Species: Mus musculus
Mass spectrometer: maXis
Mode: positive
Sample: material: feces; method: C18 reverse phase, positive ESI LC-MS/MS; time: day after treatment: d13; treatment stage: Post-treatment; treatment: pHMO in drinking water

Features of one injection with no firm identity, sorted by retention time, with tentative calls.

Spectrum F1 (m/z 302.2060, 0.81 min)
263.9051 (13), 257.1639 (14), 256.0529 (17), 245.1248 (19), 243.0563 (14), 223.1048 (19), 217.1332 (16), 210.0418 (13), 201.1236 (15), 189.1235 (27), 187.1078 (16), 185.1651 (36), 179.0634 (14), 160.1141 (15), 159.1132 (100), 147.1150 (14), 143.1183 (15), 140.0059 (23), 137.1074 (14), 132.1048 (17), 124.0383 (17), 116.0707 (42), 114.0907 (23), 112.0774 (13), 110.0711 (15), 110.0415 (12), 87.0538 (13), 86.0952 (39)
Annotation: Ion formula probably C14H28N3O4+. The call may need more than this one scan. Confidence 0.50.
Peak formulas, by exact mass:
- 217.1332: C13H17N2O+ loss of CH11NO3
- 201.1236: C9H17N2O3+
- 189.1235: C8H17N2O3+
- 187.1078: C8H15N2O3+
- 185.1651: C10H21N2O+
- 159.1132: C7H15N2O2+
- 143.1183: C7H15N2O+
- 137.1074: C8H13N2+
- 124.0383: C6H6NO2+
- 116.0707: C5H10NO2+
- 114.0907: C6H12NO+
- 110.0711: C5H8N3+
- 86.0952: C5H12N+

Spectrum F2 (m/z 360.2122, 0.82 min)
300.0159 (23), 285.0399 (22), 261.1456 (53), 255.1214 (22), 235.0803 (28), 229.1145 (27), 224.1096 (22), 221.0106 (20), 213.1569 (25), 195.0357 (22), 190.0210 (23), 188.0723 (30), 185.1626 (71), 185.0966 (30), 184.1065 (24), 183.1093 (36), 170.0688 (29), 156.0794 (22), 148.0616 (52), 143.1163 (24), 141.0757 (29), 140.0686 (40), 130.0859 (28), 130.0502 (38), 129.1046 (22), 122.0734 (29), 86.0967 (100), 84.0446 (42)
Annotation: Ion formula probably C16H30N3O6+. A better scan would help confirm this. Confidence 0.64.
Peak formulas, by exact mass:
- 261.1456: C11H21N2O5+ loss of C5H9NO
- 255.1214: C13H19O5+
- 185.0966: C13H13O+
- 184.1065: C8H14N3O2+
- 156.0794: C11H10N+
- 148.0616: C5H10NO4+
- 130.0859: C6H12NO2+
- 130.0502: C5H8NO3+
- 86.0967: C5H12N+
- 84.0446: C4H6NO+
Chance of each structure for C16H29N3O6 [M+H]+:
- 0.08 Leu-Val-Glu, CC(C)CC(N)C(=O)NC(C(=O)NC(CCC(=O)O)C(=O)O)C(C)C
- 0.06 Ile-Val-Glu, CCC(C)C(N)C(=O)NC(C(=O)NC(CCC(=O)O)C(=O)O)C(C)C
- 0.05 Val-Leu-Glu, CC(C)CC(NC(=O)C(N)C(C)C)C(=O)NC(CCC(=O)O)C(=O)O
- 0.04 Val-Ile-Glu, CCC(C)C(NC(=O)C(N)C(C)C)C(=O)NC(CCC(=O)O)C(=O)O
- 0.77 other

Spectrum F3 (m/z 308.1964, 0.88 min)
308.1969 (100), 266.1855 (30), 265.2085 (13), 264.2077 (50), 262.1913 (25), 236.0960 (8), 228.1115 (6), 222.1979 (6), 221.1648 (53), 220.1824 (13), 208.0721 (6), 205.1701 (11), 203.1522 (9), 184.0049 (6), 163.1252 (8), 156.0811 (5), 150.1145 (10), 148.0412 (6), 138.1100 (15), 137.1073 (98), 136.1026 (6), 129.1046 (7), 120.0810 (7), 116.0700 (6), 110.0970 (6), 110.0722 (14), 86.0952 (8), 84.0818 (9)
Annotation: Ion C16H26N3O3+, likely [M+H]+ of C16H25N3O3; structure open. A better scan would help confirm this. Confidence 0.75.
Peak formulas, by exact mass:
- 308.1969: C16H26N3O3+ (precursor)
- 266.1855: C14H24N3O2+ loss of C2H2O
- 264.2077: C15H26N3O+ loss of CO2
- 262.1913: C15H24N3O+ loss of CH2O2
- 228.1115: C13H14N3O+ loss of C3H12O2
- 221.1648: C13H21N2O+ loss of C3H5NO2
- 208.0721: C9H10N3O3+
- 205.1701: C13H21N2+
- 156.0811: C11H10N+
- 137.1073: C8H13N2+
- 120.0810: C8H10N+
- 116.0700: C5H10NO2+
- 110.0970: C7H12N+
- 110.0722: C5H8N3+
- 86.0952: C5H12N+
- 84.0818: C5H10N+

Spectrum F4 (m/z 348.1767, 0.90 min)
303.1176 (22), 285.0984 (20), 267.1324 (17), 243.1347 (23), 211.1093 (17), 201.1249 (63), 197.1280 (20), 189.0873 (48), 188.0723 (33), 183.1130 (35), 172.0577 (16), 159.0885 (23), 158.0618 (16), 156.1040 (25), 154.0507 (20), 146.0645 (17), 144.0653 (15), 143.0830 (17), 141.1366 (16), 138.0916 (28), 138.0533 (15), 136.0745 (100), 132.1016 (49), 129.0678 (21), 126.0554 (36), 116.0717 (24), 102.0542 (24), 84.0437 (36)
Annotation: Ion formula probably C14H26N3O7+. The call may need more than this one scan. Confidence 0.66.
Peak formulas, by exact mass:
- 303.1176: C12H19N2O7+ loss of C2H7N
- 267.1324: C13H19N2O4+ loss of CH7NO3
- 243.1347: C11H19N2O4+
- 211.1093: C10H15N2O3+
- 201.1249: C9H17N2O3+
- 197.1280: C10H17N2O2+
- 189.0873: C7H13N2O4+
- 183.1130: C9H15N2O2+
- 154.0507: C7H8NO3+
- 144.0653: C6H10NO3+
- 138.0916: C8H12NO+
- 136.0745: C8H10NO+
- 132.1016: C6H14NO2+
- 126.0554: C6H8NO2+
- 116.0717: C5H10NO2+
- 102.0542: C4H8NO2+
- 84.0437: C4H6NO+
Chance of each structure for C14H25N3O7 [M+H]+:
- 0.29 Thr-Glu-Val, CC(C)C(NC(=O)C(CCC(=O)O)NC(=O)C(N)C(C)O)C(=O)O
- 0.71 other

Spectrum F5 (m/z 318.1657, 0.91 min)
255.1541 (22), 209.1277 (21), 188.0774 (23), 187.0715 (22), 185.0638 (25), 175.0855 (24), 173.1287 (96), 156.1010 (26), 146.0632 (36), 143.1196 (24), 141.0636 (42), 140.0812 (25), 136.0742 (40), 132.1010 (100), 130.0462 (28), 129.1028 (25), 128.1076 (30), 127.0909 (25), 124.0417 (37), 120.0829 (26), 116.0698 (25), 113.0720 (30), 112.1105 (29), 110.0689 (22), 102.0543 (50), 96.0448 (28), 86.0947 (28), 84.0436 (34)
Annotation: Fragments with one fitting formula: 116.0698 C5H10NO2+, 113.0720 C5H9N2O+, 102.0543 C4H8NO2+.

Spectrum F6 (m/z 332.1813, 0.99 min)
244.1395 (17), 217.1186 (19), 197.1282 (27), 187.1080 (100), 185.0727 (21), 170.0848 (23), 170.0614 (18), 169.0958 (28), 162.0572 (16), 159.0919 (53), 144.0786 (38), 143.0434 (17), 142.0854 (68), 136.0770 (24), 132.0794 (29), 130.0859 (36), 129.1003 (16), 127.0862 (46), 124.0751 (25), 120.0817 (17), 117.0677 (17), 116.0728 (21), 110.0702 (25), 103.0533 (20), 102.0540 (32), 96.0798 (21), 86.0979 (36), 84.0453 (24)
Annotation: Ion C14H26N3O6+, likely [M+H]+ of C14H25N3O6; structure open. Confidence 0.86.
Peak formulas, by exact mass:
- 217.1186: C9H17N2O4+
- 197.1282: C10H17N2O2+
- 187.1080: C8H15N2O3+
- 170.0614: C11H8NO+
- 169.0958: C8H13N2O2+
- 159.0919: C10H11N2+
- 142.0854: C7H12NO2+
- 136.0770: C8H10NO+
- 130.0859: C6H12NO2+
- 127.0862: C6H11N2O+
- 124.0751: C7H10NO+
- 120.0817: C8H10N+
- 110.0702: C5H8N3+
- 103.0533: C8H7+
- 102.0540: C4H8NO2+
- 96.0798: C6H10N+
- 84.0453: C4H6NO+

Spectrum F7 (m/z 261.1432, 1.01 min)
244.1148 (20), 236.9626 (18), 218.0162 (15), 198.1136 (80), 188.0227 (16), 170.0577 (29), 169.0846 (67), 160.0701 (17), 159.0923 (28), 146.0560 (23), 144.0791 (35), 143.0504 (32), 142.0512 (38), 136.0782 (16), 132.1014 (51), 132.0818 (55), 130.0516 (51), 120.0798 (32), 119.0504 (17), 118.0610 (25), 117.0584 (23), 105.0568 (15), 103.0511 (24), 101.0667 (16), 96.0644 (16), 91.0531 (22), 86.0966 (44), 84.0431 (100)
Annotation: [M+H]+ of C11H20N2O5; a weak lead is gamma-Glutamylleucine, CC(C)CC(NC(=O)CCC(N)C(=O)O)C(=O)O or something close to it. Confidence 0.59.
Peak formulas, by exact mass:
- 198.1136: C10H16NO3+ loss of CH5NO2
- 169.0846: C9H13O3+ loss of C2H8N2O2
- 159.0923: C10H11N2+
- 143.0504: C10H7O+
- 132.1014: C6H14NO2+
- 132.0818: C9H10N+
- 120.0798: C8H10N+
- 119.0504: C8H7O+
- 103.0511: C3H7N2O2+
- 91.0531: C7H7+
- 86.0966: C5H12N+
- 84.0431: C4H6NO+
Chance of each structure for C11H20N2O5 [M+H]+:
- 0.23 gamma-Glu-Ile, CCC(C)C(NC(=O)CCC(N)C(=O)O)C(=O)O
- 0.19 gamma-Glutamylleucine, CC(C)CC(NC(=O)CCC(N)C(=O)O)C(=O)O
- 0.58 other

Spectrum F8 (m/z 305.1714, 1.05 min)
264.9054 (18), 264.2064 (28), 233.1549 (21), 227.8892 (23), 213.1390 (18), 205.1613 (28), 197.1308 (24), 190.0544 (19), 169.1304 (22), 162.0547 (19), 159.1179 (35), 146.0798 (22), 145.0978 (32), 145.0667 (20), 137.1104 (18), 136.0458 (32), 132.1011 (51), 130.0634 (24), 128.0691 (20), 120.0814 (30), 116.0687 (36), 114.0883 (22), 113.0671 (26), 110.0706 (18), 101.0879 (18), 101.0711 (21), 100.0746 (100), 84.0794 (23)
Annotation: The ion is C13H25N2O6+. A better scan would help confirm this.

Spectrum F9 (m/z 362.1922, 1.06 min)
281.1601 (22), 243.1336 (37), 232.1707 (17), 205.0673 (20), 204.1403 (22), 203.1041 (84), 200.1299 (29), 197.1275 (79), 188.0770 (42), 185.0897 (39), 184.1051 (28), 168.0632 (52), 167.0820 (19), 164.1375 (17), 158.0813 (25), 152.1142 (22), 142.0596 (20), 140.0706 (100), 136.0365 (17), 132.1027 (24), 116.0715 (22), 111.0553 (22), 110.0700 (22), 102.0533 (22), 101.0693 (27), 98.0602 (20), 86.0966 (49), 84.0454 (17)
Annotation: Fragments with one fitting formula: 132.1027 C6H14NO2+, 116.0715 C5H10NO2+, 111.0553 C5H7N2O+, 86.0966 C5H12N+, 84.0454 C4H6NO+. Commonly read as 86.0966 (leucine or isoleucine immonium), 84.0454 (glutamate or glutamine fragment), though other structures fit.

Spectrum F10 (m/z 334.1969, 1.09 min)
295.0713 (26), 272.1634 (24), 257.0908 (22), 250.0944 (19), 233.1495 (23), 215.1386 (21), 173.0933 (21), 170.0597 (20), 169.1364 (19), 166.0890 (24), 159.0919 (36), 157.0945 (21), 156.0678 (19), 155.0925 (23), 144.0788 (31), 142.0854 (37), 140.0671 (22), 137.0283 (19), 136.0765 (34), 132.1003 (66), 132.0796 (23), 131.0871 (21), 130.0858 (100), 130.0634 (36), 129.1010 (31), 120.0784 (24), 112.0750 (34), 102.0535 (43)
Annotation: Ion formula probably C14H28N3O6+. The call may need more than this one scan. Confidence 0.60.
Peak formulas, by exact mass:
- 233.1495: C10H21N2O4+
- 215.1386: C10H19N2O3+
- 173.0933: C7H13N2O3+
- 170.0597: C11H8NO+
- 159.0919: C10H11N2+
- 142.0854: C7H12NO2+
- 136.0765: C8H10NO+
- 132.0796: C9H10N+
- 130.0858: C6H12NO2+
- 129.1010: C6H13N2O+
- 112.0750: C6H10NO+
Chance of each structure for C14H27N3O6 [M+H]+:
- 0.11 Thr-Leu-Thr, CC(C)CC(NC(=O)C(N)C(C)O)C(=O)NC(C(=O)O)C(C)O
- 0.06 Thr-Ile-Thr, CCC(C)C(NC(=O)C(N)C(C)O)C(=O)NC(C(=O)O)C(C)O
- 0.83 other

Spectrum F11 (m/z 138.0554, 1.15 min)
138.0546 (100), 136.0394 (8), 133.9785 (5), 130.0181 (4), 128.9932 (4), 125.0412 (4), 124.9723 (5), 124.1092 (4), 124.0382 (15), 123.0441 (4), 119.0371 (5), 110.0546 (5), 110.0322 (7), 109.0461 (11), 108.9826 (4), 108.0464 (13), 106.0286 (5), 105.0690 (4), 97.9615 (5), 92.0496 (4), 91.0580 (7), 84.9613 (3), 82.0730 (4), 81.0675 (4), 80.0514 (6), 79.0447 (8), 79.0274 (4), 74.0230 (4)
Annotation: Ion formula probably C7H8NO2+.

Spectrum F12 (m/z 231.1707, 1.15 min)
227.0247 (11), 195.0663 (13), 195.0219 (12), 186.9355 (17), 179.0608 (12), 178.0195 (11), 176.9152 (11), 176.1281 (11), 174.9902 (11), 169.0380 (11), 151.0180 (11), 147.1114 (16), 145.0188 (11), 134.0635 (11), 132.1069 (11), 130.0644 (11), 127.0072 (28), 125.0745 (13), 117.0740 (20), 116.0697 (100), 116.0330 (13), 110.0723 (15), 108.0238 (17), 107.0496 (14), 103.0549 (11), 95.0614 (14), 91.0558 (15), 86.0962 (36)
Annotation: Fragments with one fitting formula: 116.0697 C5H10NO2+, 116.0330 C4H6NO3+, 86.0962 C5H12N+. Commonly read as 86.0962 (leucine or isoleucine immonium), though other structures fit. Formula candidates: C11H23N2O3+ (37% of fragment height).

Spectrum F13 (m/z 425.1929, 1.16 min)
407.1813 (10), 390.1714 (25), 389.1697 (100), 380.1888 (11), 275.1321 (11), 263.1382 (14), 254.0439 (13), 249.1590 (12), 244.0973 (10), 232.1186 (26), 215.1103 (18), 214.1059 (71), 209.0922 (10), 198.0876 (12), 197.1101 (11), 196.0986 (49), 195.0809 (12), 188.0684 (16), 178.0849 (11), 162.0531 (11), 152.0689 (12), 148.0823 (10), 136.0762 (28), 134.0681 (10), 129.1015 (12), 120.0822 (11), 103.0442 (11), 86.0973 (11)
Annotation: Ion C20H29N2O8+, likely [M+H]+ of C20H28N2O8; structure open. A better scan would help confirm this. Confidence 0.91.
Peak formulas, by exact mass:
- 407.1813: C20H27N2O7+ loss of H2O
- 389.1697: C20H25N2O6+ loss of 2 H2O
- 263.1382: C14H19N2O3+
- 249.1590: C14H21N2O2+
- 244.0973: C14H14NO3+
- 232.1186: C10H18NO5+
- 214.1059: C10H16NO4+
- 209.0922: C10H13N2O3+
- 195.0809: C14H11O+
- 178.0849: C10H12NO2+
- 136.0762: C8H10NO+
- 129.1015: C6H13N2O+
- 86.0973: C5H12N+
Chance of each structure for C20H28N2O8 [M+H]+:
- 0.16 O=C(O)C(Cc1ccccc1)NC(=O)C1CCCN1CC(=O)C(O)C(O)C(O)CO (in silico)
- 0.06 O=C(O)C(Cc1ccccc1)NC(=O)C1CCCN1CC1(O)OC(CO)C(O)C1O (in silico)
- 0.78 other

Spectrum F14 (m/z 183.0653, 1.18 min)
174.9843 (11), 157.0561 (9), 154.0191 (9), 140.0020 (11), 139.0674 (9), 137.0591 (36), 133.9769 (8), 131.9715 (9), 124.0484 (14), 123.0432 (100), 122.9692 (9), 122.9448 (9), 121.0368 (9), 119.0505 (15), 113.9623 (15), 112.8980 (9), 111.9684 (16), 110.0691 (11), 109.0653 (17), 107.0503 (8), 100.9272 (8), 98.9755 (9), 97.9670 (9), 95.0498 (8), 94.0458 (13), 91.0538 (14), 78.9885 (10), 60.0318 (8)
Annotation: Ion C9H11O4+, likely [M+H]+ of C9H10O4; structure open. Confidence 0.79.
Peak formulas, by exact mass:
- 137.0591: C8H9O2+ loss of CH2O2
- 123.0432: C7H7O2+ loss of C2H4O2
- 109.0653: C7H9O+ loss of C2H2O3
- 107.0503: C7H7O+ loss of C2H4O3
- 95.0498: C6H7O+ loss of C3H4O3
- 91.0538: C7H7+ loss of C2H4O4

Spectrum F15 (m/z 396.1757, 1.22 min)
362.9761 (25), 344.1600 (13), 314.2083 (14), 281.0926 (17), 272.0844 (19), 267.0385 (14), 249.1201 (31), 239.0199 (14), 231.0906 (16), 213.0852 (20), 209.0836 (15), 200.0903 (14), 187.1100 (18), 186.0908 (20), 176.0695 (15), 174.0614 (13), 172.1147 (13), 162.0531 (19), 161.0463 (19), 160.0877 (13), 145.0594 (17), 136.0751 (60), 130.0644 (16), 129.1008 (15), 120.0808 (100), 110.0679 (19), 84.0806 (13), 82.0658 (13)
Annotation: Fragments with one fitting formula: 145.0594 C5H9N2O3+, 120.0808 C8H10N+, 84.0806 C5H10N+, 82.0658 C5H8N+. Commonly read as 120.0808 (phenylalanine immonium), though other structures fit. Formula candidates: C18H26N3O7+ (81% of fragment height).

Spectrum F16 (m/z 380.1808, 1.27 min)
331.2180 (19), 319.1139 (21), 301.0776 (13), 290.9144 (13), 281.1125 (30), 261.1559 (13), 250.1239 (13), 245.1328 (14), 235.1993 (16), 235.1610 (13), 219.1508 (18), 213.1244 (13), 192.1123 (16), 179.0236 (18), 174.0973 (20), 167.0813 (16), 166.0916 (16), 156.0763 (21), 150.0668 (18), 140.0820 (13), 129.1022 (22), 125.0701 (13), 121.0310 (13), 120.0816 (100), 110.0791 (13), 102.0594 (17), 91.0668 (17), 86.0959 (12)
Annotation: Fragments with one fitting formula: 120.0816 C8H10N+, 86.0959 C5H12N+. Commonly read as 120.0816 (phenylalanine immonium), though other structures fit.

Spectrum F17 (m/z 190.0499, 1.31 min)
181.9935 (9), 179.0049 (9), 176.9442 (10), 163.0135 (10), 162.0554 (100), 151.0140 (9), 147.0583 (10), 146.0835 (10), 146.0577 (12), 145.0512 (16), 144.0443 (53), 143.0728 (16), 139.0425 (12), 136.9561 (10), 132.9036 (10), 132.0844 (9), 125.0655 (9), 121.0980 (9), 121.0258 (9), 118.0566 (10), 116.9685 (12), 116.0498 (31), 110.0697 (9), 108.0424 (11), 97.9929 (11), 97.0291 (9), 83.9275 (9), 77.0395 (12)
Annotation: Ion C10H8NO3+, likely [M+H]+ of C10H7NO3; structure open. Confidence 0.76.
Peak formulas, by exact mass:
- 162.0554: C9H8NO2+ loss of CO
- 144.0443: C9H6NO+ loss of CH2O2
- 116.0498: C8H6N+ loss of C2H2O3
- 97.0291: C5H5O2+ loss of C5H3NO
- 77.0395: C6H5+

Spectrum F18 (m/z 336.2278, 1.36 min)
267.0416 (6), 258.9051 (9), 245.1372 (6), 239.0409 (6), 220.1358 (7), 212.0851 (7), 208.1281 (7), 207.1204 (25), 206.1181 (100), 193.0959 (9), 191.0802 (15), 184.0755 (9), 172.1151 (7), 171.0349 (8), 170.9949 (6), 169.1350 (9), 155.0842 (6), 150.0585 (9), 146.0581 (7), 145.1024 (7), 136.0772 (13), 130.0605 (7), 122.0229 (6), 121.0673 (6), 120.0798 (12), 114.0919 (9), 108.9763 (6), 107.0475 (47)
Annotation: Ion C18H30N3O3+, likely [M+H]+ of C18H29N3O3; structure open. A better scan would help confirm this. Confidence 0.91.
Peak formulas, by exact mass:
- 206.1181: C12H16NO2+
- 193.0959: C10H13N2O2+
- 191.0802: C10H11N2O2+
- 184.0755: C12H10NO+
- 155.0842: C12H11+
- 145.1024: C11H13+
- 130.0605: C4H8N3O2+
- 122.0229: C6H4NO2+
- 120.0798: C8H10N+
- 114.0919: C6H12NO+
Chance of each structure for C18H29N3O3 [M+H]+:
- 0.20 CC(=O)NCCCCNCCCNC(=O)CCc1ccc(O)cc1 (in silico)
- 0.80 other

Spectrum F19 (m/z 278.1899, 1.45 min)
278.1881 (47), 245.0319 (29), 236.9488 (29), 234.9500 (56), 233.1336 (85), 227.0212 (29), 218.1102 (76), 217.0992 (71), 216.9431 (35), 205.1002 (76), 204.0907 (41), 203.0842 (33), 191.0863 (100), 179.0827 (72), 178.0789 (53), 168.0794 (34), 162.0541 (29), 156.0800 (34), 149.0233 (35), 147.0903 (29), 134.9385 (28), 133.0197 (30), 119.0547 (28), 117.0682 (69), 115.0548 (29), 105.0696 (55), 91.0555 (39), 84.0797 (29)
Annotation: The ion is C20H24N+. Some main peaks are unassigned, so the spectrum may be mixed.
